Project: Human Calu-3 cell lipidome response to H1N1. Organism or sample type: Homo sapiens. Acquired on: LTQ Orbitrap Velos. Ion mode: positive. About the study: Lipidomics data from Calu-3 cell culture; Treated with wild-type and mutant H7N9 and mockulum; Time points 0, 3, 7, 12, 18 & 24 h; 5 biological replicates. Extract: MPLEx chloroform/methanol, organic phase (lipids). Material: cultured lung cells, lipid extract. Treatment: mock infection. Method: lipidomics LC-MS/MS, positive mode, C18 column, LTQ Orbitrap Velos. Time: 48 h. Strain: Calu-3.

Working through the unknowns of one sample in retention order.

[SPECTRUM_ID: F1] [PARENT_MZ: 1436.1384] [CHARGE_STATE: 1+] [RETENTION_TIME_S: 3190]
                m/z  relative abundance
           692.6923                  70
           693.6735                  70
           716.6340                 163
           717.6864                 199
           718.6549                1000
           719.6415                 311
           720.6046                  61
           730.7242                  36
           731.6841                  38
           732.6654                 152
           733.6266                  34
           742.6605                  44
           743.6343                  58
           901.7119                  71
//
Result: Tentative composition C80H161N2O14P2+. This ion alone may not settle the call. Much of the strong signal is not assigned to this ion.

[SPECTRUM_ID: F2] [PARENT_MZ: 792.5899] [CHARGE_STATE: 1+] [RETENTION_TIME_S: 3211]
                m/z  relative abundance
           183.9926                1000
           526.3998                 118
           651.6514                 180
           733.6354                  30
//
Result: Likely the lipid PC 38:4 (C46H84NO8P, [M+H-H2O]+). Confidence 0.72.
Peak assignments: 183.9926: C7H5O4P+•

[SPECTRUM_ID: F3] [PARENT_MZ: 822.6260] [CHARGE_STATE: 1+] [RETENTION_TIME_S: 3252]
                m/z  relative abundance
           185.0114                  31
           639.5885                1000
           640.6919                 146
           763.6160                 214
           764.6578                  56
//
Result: Tentative composition C48H87NO7P+. The selected precursor is its M+2 isotope peak. Confidence 0.69.
